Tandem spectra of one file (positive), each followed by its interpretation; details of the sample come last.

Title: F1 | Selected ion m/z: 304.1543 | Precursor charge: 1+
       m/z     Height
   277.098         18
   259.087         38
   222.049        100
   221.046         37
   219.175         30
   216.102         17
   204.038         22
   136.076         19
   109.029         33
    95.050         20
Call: Tentative composition C17H22NO4+. Observed at 709 s.

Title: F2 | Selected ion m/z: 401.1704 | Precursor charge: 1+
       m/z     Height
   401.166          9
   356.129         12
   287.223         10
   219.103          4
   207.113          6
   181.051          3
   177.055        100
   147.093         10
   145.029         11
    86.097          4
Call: Tentative composition C21H25N2O6+. Estimated probability 0.79. Observed at 707 s.
Peaks: 86.097 C5H12N+ | 145.029 C9H5O2+ | 147.093 C9H11N2+ | 177.055 C10H9O3+ | 207.113 C11H15N2O2+

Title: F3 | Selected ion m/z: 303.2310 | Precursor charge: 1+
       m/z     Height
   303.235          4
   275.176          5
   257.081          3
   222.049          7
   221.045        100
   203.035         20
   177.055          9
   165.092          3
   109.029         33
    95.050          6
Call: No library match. Formula: undetermined. Fragments with one fitting formula: 109.029 C6H5O2+, 95.050 C6H7O+. Observed at 707 s.

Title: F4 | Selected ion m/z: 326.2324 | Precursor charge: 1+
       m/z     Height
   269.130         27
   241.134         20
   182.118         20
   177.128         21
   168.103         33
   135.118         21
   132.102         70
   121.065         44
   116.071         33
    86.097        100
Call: Ion C18H32NO4+, likely [M+H]+ of C18H31NO4; structure open. Likely class: Carboxylic acids and derivatives. Estimated probability 0.86. Observed at 708 s.
Peaks: 86.097 C5H12N+ | 116.071 C5H10NO2+ | 121.065 C8H9O+ | 132.102 C6H14NO2+ | 135.118 C10H15+ | 168.103 C9H14NO2+ | 177.128 C12H17O+ | 182.118 C10H16NO2+

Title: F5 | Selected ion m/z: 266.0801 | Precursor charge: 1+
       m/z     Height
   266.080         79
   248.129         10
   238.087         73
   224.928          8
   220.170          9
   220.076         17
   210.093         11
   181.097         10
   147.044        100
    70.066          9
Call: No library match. Tentative formulas, best first: C16H12NO3+ 0.37. Mass differences fit CO to 238.087, CH2O2 to 220.076. Fragments with one fitting formula: 70.066 C4H8N+. Observed at 707 s.

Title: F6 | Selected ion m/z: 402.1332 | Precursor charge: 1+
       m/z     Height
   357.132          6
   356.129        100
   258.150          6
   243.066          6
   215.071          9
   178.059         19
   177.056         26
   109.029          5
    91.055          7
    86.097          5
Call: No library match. Formula: undetermined. Mass differences fit CH2O2 to 356.129. Fragments with one fitting formula: 91.055 C7H7+. Observed at 708 s.

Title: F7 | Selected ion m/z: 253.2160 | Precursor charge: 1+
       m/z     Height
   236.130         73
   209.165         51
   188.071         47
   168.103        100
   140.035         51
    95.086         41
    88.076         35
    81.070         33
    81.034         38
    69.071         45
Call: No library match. Formula: undetermined. Fragments with one fitting formula: 95.086 C7H11+, 81.070 C6H9+, 81.034 C5H5O+, 69.071 C5H9+. Observed at 708 s.

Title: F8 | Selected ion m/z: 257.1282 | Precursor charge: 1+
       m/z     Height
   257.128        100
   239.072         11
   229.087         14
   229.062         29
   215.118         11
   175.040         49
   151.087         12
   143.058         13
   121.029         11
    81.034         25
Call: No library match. Formula: undetermined. Mass differences fit C2H2O to 215.118. Fragments with one fitting formula: 81.034 C5H5O+. Observed at 707 s.

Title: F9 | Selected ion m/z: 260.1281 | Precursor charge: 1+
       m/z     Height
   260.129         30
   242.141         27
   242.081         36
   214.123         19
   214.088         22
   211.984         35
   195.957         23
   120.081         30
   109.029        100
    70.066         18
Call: Tentative composition C15H18NO3+. The call may need more than this one scan. Estimated probability 0.53. Observed at 707 s.
Peaks: 70.066 C4H8N+ | 109.029 C6H5O2+ | 120.081 C8H10N+ | 214.088 C13H12NO2+ | 214.123 C14H16NO+ | 260.129 C15H18NO3+ (precursor)

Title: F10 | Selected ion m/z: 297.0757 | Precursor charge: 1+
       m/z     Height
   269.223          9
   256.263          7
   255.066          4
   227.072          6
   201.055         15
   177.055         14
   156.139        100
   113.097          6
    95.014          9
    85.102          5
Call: Tentative composition C17H13O5+. Another ion of the same compound would help confirm this. Observed at 708 s.

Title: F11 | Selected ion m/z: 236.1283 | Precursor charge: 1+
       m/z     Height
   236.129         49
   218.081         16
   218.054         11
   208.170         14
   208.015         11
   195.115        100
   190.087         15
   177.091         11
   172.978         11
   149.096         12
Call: Tentative composition C13H18NO3+. The call may need more than this one scan. Observed at 707 s.

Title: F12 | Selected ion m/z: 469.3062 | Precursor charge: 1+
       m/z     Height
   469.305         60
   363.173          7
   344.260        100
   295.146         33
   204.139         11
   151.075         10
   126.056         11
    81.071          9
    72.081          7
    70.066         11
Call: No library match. Tentative formulas, best first: C28H41N2O4+ 0.51. The first would be C28H40N2O4 as [M+H]+. If C28H41N2O4+: fragment formulas: 344.260 C22H34NO2+, 295.146 C18H19N2O2+, 204.139 C13H18NO+, 151.075 C9H11O2+, 126.056 C6H8NO2+, 81.071 C6H9+, 72.081 C4H10N+, 70.066 C4H8N+. Observed at 707 s.

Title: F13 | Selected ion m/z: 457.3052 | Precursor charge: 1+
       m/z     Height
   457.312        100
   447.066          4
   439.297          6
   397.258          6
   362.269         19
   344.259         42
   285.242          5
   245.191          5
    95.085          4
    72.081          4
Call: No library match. Formula: undetermined. Mass differences fit H2O to 439.297. Fragments with one fitting formula: 72.081 C4H10N+. Observed at 709 s.

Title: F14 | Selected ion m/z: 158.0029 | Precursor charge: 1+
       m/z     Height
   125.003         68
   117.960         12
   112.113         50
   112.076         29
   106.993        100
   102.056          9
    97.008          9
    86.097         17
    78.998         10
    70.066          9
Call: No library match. Formula: undetermined. Observed at 708 s.

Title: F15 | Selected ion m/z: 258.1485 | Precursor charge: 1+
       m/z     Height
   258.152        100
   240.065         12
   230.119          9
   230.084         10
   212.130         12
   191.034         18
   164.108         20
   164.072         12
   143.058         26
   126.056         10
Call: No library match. Formula: undetermined. Mass differences fit C2H4 to 230.119. Fragments with one fitting formula: 164.108 C10H14NO+, 126.056 C6H8NO2+. Observed at 709 s.

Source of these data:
Source given for the study: cereal vinegar sediment (food)
Acquired on: Q Exactive HF-X
Extract: 80% methanol
Method: positive mode, HSS T3, Q Exactive HF-X
Material: cereal vinegar sediment
Study: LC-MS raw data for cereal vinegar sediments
Tags: cereal vinegar sediment, LC-MS
